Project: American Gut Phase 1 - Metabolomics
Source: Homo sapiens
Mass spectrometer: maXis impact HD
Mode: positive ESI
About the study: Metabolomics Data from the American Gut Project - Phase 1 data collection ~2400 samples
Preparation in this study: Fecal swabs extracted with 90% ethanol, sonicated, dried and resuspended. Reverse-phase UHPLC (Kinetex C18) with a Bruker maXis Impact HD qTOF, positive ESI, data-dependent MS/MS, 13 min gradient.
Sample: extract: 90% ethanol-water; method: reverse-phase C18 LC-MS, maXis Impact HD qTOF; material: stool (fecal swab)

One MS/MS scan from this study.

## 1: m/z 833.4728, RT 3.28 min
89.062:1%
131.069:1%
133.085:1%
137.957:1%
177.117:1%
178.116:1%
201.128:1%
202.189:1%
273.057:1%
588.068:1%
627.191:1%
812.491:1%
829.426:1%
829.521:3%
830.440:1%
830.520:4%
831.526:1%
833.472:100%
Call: Tentative composition C36H74NaO19+. This ion alone may not settle the call.
